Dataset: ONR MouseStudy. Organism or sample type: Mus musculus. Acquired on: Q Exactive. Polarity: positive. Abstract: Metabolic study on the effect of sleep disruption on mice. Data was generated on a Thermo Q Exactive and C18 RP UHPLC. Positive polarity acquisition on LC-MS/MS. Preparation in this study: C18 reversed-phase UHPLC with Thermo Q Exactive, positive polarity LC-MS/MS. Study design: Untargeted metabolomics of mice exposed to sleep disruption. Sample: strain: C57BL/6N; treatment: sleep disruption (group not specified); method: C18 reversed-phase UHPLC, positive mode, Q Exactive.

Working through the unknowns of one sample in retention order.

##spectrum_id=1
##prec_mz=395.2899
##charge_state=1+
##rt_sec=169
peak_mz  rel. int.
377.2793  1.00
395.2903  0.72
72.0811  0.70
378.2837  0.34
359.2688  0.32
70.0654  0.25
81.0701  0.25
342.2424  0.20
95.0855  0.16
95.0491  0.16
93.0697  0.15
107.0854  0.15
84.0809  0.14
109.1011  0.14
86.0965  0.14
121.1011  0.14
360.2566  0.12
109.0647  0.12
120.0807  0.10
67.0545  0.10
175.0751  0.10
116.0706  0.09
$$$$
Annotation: Likely formula C22H38N2O4 ([M+H]+, ion C22H39N2O4+).
Peaks:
67.0545 C5H7+
70.0654 C4H8N+
72.0811 C4H10N+
81.0701 C6H9+
84.0809 C5H10N+
86.0965 C5H12N+
93.0697 C7H9+
95.0491 C6H7O+
95.0855 C7H11+
107.0854 C8H11+
109.0647 C7H9O+
109.1011 C8H13+
116.0706 C5H10NO2+
120.0807 C8H10N+
121.1011 C9H13+
175.0751 C11H11O2+
342.2424 C22H32NO2+
359.2688 C22H35N2O2+
377.2793 C22H37N2O3+
395.2903 C22H39N2O4+ precursor

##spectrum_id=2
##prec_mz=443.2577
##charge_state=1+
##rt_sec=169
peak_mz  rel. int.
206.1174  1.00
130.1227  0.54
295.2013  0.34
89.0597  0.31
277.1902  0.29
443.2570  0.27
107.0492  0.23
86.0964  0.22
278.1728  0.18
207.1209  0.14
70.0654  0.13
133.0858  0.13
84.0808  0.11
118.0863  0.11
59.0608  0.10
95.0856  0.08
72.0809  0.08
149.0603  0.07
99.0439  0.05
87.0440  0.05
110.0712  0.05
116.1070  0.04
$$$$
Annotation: Low-mass fragments fit 118.0863 C5H12NO2+, 95.0856 C7H11+, 89.0597 C4H9O2+, 86.0964 C5H12N+, 84.0808 C5H10N+, 72.0809 C4H10N+, 70.0654 C4H8N+, 59.0608 C2H7N2+. Formula: undetermined. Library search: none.

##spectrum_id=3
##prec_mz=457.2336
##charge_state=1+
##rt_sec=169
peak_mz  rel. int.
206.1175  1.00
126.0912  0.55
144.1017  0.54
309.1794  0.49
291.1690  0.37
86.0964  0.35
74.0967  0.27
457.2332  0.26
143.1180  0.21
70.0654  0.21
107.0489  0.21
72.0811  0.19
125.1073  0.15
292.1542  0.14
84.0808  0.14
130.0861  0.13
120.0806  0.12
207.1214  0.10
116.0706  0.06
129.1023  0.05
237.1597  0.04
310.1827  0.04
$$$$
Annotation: Best ion formula, uncertain: C25H33N2O6+.
Peaks:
70.0654 C4H8N+
72.0811 C4H10N+
74.0967 C4H12N+
84.0808 C5H10N+
86.0964 C5H12N+
107.0489 C7H7O+
116.0706 C5H10NO2+
120.0806 C8H10N+
125.1073 C7H13N2+
126.0912 C7H12NO+
129.1023 C6H13N2O+
130.0861 C6H12NO2+
143.1180 C7H15N2O+
144.1017 C7H14NO2+
206.1175 C12H16NO2+
237.1597 C13H21N2O2+
291.1690 C16H23N2O3+
292.1542 C16H22NO4+
309.1794 C16H25N2O4+
457.2332 C25H33N2O6+ precursor
Possible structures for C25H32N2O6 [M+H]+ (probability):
O=C(O)CCCN(CCCNC(=O)CCc1ccc(O)cc1)C(=O)CCc1ccc(O)cc1 (in silico) (0.12)
not listed (0.88)

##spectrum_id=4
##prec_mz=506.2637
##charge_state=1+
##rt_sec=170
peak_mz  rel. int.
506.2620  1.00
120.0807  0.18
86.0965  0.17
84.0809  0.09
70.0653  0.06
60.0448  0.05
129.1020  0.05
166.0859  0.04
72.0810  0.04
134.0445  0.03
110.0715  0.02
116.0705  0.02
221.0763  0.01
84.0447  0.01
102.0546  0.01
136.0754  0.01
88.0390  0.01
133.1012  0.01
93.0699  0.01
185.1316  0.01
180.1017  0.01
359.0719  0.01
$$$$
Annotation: Low-mass fragments fit 133.1012 C10H13+, 120.0807 C8H10N+, 116.0705 C5H10NO2+, 102.0546 C4H8NO2+, 93.0699 C7H9+, 88.0390 C3H6NO2+, 86.0965 C5H12N+, 84.0809 C5H10N+, 84.0447 C4H6NO+, 72.0810 C4H10N+, 70.0653 C4H8N+, 60.0448 C2H6NO+. Formula: undetermined. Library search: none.

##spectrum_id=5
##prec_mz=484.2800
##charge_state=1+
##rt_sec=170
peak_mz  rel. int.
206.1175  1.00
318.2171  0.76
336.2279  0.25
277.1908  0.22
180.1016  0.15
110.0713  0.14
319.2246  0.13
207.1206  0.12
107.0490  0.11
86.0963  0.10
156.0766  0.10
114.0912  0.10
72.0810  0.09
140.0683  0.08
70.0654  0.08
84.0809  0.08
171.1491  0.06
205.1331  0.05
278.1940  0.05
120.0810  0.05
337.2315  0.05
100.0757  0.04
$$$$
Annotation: [M+H]+ of C27H37N3O5; best candidate, uncertain: CC(=O)NCCCCN(CCCNC(=O)CCc1ccc(O)cc1)C(=O)CCc1ccc(O)cc1. This scan alone may not settle the call.
Peaks:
70.0654 C4H8N+
72.0810 C4H10N+
84.0809 C5H10N+
86.0963 C5H12N+
100.0757 C5H10NO+
107.0490 C7H7O+
110.0713 C5H8N3+
114.0912 C6H12NO+
120.0810 C8H10N+
156.0766 C6H10N3O2+
171.1491 C9H19N2O+
180.1016 C10H14NO2+
205.1331 C12H17N2O+
206.1175 C12H16NO2+
277.1908 C16H25N2O2+
318.2171 C18H28N3O2+
336.2279 C18H30N3O3+
Possible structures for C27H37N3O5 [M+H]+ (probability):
CC(=O)NCCCCN(CCCNC(=O)CCc1ccc(O)cc1)C(=O)CCc1ccc(O)cc1 (0.60)
not listed (0.40)

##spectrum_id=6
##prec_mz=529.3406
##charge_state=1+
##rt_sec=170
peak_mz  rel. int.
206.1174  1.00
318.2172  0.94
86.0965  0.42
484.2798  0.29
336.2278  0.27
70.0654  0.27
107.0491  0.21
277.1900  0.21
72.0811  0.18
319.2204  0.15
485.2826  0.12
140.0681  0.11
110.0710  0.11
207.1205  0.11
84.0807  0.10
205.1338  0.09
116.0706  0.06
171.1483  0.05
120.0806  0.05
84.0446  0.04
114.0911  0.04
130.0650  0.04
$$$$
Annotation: Low-mass fragments fit 120.0806 C8H10N+, 116.0706 C5H10NO2+, 86.0965 C5H12N+, 84.0807 C5H10N+, 72.0811 C4H10N+, 70.0654 C4H8N+. Formula: undetermined. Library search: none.

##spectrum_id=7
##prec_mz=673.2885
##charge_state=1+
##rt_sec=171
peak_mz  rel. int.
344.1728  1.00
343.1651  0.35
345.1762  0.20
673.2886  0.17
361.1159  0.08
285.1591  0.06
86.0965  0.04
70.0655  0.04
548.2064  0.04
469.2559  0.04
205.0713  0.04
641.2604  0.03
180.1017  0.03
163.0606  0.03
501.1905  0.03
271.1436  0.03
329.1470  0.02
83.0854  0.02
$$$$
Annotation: Best ion formula, uncertain: C34H42N4NaO9+. This scan alone may not settle the call.
Peaks:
70.0655 C4H8N+
86.0965 C5H12N+
673.2886 C34H42N4NaO9+ precursor

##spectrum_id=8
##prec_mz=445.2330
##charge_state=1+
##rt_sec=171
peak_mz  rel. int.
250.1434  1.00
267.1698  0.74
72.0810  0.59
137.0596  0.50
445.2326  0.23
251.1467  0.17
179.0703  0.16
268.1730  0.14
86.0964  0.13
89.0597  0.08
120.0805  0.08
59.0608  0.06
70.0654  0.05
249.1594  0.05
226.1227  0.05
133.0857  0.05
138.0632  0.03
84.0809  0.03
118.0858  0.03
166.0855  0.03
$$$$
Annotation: [M+H]+ of C24H32N2O6; best candidate, uncertain: JBIR-94, COc1cc(CCC(=O)NCCCCNC(=O)CCc2ccc(O)c(OC)c2)ccc1O. Likely class: Phenols.
Peaks:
59.0608 C2H7N2+
70.0654 C4H8N+
72.0810 C4H10N+
86.0964 C5H12N+
120.0805 C8H10N+
137.0596 C8H9O2+
179.0703 C10H11O3+
226.1227 C15H16NO+
249.1594 C14H21N2O2+
250.1434 C14H20NO3+
267.1698 C14H23N2O3+
445.2326 C24H33N2O6+ precursor
Possible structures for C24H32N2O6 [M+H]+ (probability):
JBIR-94, COc1cc(CCC(=O)NCCCCNC(=O)CCc2ccc(O)c(OC)c2)ccc1O (0.68)
not listed (0.32)

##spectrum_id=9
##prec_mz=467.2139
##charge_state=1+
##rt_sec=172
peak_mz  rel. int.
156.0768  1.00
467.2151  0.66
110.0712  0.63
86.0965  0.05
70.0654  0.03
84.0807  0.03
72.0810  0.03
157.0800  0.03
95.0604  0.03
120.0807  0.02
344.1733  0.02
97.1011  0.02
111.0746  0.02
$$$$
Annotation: [M+Na]+ of C24H32N2O6; best candidate, uncertain: JBIR-94, COc1cc(CCC(=O)NCCCCNC(=O)CCc2ccc(O)c(OC)c2)ccc1O. This ion alone may not settle the call.
Peaks:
86.0965 C5H12N+
467.2151 C24H32N2NaO6+ precursor

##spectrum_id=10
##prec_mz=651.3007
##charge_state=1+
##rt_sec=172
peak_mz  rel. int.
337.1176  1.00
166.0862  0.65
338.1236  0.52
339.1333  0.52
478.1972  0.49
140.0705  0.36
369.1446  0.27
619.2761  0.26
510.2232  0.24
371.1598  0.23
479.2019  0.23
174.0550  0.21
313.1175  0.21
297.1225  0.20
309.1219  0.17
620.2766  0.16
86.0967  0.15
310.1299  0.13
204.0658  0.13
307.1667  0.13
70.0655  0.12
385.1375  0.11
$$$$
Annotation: Likely formula C34H42N4O9 ([M+H]+, ion C34H43N4O9+). Likely class: Tetrapyrroles and derivatives. This scan alone may not settle the call.
Peaks:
70.0655 C4H8N+
86.0967 C5H12N+
140.0705 C7H10NO2+
166.0862 C9H12NO2+
174.0550 C10H8NO2+
204.0658 C11H10NO3+
297.1225 C17H17N2O3+
309.1219 C18H17N2O3+
310.1299 C15H20NO6+
313.1175 C17H17N2O4+
337.1176 C19H17N2O4+
338.1236 C16H20NO7+
339.1333 C19H19N2O4+
369.1446 C20H21N2O5+
371.1598 C20H23N2O5+
619.2761 C33H39N4O8+
Possible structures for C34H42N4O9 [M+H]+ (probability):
COC(=O)C1C(=O)c2c([nH]c(CC3NC(=O)C(C)=C3CCO)c2C)C1c1[nH]c(CC2NC(=O)C(CCO)=C2C)c(C)c1CCC(=O)O (in silico) (0.14)
not listed (0.86)

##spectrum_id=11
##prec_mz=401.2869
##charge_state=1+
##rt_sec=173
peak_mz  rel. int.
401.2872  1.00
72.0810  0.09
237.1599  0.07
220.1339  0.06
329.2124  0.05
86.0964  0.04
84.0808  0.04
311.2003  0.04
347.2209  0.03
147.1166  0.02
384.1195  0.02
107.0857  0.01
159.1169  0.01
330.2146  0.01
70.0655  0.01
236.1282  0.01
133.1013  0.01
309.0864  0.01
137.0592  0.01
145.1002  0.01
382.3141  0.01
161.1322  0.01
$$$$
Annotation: Low-mass fragments fit 161.1322 C12H17+, 159.1169 C12H15+, 147.1166 C11H15+, 133.1013 C10H13+, 107.0857 C8H11+, 86.0964 C5H12N+, 84.0808 C5H10N+, 72.0810 C4H10N+, 70.0655 C4H8N+. Formula: undetermined. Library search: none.

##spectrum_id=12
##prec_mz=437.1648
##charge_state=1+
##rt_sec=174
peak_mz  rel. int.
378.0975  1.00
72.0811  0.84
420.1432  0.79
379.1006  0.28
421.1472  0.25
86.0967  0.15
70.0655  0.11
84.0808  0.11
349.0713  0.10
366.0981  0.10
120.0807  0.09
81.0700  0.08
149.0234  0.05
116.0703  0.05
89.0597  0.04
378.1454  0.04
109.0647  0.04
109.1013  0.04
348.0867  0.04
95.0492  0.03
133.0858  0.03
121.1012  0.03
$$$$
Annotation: Low-mass fragments fit 120.0807 C8H10N+, 86.0967 C5H12N+, 84.0808 C5H10N+, 81.0700 C6H9+, 72.0811 C4H10N+, 70.0655 C4H8N+. Formula: undetermined. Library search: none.

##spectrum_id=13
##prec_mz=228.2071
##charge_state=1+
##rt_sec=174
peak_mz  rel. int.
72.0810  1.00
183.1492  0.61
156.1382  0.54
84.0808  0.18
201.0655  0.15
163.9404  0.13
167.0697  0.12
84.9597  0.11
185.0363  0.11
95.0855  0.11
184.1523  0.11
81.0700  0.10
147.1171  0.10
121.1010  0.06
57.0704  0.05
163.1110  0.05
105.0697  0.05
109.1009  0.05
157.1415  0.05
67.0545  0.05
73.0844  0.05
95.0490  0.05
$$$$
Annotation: Ion formula C12H26N3O+; adduct and structure open. This scan alone may not settle the call.
Peaks:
57.0704 C4H9+
67.0545 C5H7+
72.0810 C4H10N+
81.0700 C6H9+
84.0808 C5H10N+
95.0490 C6H7O+
95.0855 C7H11+
105.0697 C8H9+
109.1009 C8H13+
121.1010 C9H13+
156.1382 C9H18NO+
183.1492 C10H19N2O+

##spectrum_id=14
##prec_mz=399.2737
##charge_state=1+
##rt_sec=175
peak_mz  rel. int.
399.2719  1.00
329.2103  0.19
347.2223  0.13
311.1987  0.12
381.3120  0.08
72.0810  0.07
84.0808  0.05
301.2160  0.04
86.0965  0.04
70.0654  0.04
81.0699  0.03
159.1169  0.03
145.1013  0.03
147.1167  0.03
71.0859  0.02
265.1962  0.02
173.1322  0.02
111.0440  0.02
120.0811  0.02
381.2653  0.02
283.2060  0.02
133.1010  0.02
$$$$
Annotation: Low-mass fragments fit 173.1322 C13H17+, 159.1169 C12H15+, 147.1167 C11H15+, 145.1013 C11H13+, 133.1010 C10H13+, 120.0811 C8H10N+, 86.0965 C5H12N+, 84.0808 C5H10N+, 81.0699 C6H9+, 72.0810 C4H10N+, 71.0859 C5H11+, 70.0654 C4H8N+. Formula candidates: C23H35N4O2+ (score 0.22, explains 93%). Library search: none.

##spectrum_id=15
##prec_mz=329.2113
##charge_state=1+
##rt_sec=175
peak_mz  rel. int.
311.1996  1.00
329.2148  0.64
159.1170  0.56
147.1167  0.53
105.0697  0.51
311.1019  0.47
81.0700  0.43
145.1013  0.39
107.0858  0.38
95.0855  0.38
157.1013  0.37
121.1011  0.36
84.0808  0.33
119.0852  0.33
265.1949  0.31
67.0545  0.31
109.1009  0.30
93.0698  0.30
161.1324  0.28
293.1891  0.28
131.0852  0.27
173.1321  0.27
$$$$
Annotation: Precursor loses H2O to 311.1996, 2 H2O to 293.1891, CH2O2 + H2O to 265.1949. Low-mass fragments fit 161.1324 C12H17+, 159.1170 C12H15+, 157.1013 C12H13+, 147.1167 C11H15+, 145.1013 C11H13+, 131.0852 C10H11+, 121.1011 C9H13+, 119.0852 C9H11+, 109.1009 C8H13+, 107.0858 C8H11+, 105.0697 C8H9+, 95.0855 C7H11+, 93.0698 C7H9+, 84.0808 C5H10N+, 81.0700 C6H9+, 67.0545 C5H7+. Formula: undetermined. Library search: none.
